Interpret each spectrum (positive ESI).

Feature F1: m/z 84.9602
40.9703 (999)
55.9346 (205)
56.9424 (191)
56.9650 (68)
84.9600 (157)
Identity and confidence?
Reads as inorganic or metal-containing ion. (p = 0.80).

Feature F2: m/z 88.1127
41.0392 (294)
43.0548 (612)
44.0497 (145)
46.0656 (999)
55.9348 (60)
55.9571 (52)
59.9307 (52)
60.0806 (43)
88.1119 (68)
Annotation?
C5H14N+; most likely C5H13N as [M+H]+. No structure assigned. Likely class: Organonitrogen compounds. (p = 0.89).
Annotated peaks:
- 88.1119 C5H14N+ precursor
- 60.0806 C3H10N+ (loss of C2H4)
- 46.0656 C2H8N+ (loss of C3H6)
- 44.0497 C2H6N+ (loss of C3H8)
- 43.0548 C3H7+ (loss of C2H7N)
- 41.0392 C3H5+ (loss of C2H9N)
Candidates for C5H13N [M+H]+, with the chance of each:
- N-ethylpropan-1-amine, CCCNCC (16%)
- N,N-dimethylpropan-1-amine, CCCN(C)C (8%)
- N-ethylpropan-2-amine, CCNC(C)C (4%)
- methanidyl-methyl-propan-2-ylazanium, [CH2-][NH+](C)C(C)C (3%)
- not listed (69%)

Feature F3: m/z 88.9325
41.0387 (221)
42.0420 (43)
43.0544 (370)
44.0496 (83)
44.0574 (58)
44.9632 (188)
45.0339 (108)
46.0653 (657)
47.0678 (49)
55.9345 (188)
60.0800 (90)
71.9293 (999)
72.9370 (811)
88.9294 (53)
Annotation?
Reads as iron adduct ion (FeHO2+). (p = 0.97).

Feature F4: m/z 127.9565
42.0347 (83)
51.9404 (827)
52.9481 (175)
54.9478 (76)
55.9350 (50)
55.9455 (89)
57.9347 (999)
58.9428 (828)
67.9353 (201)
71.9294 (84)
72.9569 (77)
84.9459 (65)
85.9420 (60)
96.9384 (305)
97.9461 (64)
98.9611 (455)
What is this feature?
Reads as inorganic or metal-containing ion. (p = 0.80).

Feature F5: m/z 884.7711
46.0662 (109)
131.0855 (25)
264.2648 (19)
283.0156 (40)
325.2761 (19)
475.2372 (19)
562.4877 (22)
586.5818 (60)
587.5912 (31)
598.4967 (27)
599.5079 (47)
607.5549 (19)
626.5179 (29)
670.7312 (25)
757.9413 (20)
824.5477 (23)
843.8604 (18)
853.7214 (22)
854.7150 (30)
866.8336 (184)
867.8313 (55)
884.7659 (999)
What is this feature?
Best ion formula, uncertain: C56H102NO6+.

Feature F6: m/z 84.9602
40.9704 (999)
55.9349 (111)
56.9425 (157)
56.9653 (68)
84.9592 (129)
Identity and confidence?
Reads as inorganic or metal-containing ion. (p = 0.80).

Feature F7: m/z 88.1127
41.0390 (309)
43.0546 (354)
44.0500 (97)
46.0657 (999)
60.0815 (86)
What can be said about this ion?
C5H14N+; most likely C5H13N as [M+H]+. No structure assigned. Likely class: Organonitrogen compounds. (p = 0.89).
Annotated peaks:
- 60.0815 C3H10N+ (loss of C2H4)
- 46.0657 C2H8N+ (loss of C3H6)
- 44.0500 C2H6N+ (loss of C3H8)
- 43.0546 C3H7+ (loss of C2H7N)
- 41.0390 C3H5+ (loss of C2H9N)
Candidates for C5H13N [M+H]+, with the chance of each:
- N-ethylpropan-1-amine, CCCNCC (16%)
- N,N-dimethylpropan-1-amine, CCCN(C)C (8%)
- N-ethylpropan-2-amine, CCNC(C)C (4%)
- methanidyl-methyl-propan-2-ylazanium, [CH2-][NH+](C)C(C)C (3%)
- not listed (69%)

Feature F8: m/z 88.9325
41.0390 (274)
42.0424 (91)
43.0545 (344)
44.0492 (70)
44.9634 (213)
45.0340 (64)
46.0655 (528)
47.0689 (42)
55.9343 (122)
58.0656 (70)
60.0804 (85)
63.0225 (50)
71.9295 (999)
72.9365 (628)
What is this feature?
Reads as iron adduct ion (FeHO2+). (p = 0.97).

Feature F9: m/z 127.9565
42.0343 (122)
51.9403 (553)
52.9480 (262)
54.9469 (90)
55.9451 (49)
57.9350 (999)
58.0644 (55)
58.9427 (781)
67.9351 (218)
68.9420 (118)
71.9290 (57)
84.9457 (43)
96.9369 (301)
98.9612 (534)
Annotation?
Reads as inorganic or metal-containing ion. (p = 0.80).

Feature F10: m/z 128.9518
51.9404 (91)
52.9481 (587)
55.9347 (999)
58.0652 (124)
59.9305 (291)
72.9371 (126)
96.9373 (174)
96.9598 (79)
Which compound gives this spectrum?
Reads as inorganic or metal-containing ion. (p = 0.80).

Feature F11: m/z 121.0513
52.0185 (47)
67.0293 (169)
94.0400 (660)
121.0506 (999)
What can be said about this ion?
[M+H]+ of C5H4N4, probably Purine, c1ncc2nc[nH]c2n1. (p = 0.86).
Annotated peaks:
- 121.0506 C5H5N4+ precursor
- 94.0400 C4H4N3+ (loss of HCN)
- 67.0293 C3H3N2+ (loss of C2H2N2)
- 52.0185 C3H2N+ (loss of C2H3N3)
Candidates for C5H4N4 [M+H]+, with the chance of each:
- Purine, c1ncc2nc[nH]c2n1 (86%)
- not listed (14%)

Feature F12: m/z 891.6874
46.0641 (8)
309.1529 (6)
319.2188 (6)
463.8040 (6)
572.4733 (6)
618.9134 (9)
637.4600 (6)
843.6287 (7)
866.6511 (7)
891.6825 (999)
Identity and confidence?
Ion formula C55H96KO6+; adduct and structure open. This ion alone may not settle the call.

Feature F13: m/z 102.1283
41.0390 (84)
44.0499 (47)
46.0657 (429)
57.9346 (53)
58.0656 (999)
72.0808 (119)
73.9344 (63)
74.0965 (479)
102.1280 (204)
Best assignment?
[M+H]+ of C6H15N, probably Triethylamine, CCN(CC)CC. (p = 0.80).
Annotated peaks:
- 102.1280 C6H16N+ precursor
- 74.0965 C4H12N+ (loss of C2H4)
- 72.0808 C4H10N+ (loss of C2H6)
- 58.0656 C3H8N+ (loss of C3H8)
- 46.0657 C2H8N+ (loss of C4H8)
- 44.0499 C2H6N+ (loss of C4H10)
- 41.0390 C3H5+ (loss of C3H11N)
Candidates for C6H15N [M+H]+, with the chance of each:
- Triethylamine, CCN(CC)CC (80%)
- not listed (20%)

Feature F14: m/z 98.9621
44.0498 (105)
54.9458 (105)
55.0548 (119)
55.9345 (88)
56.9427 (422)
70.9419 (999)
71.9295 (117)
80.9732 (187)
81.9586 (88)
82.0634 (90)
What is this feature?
Reads as inorganic or metal-containing ion. (p = 0.80).

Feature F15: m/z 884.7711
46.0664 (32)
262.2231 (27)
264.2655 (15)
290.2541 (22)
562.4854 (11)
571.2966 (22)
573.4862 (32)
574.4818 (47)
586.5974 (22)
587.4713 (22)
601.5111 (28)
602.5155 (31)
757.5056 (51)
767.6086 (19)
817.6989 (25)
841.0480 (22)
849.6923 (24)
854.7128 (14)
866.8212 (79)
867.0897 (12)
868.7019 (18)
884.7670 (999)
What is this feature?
Best ion formula, uncertain: C56H102NO6+.

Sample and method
Source: Homo sapiens
Acquired on: 6545 Q-TOF LC/MS
Dose: 30 uL injection
Study: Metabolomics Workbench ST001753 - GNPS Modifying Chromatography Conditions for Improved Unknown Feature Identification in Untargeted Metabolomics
Keywords: GNPS
Accession: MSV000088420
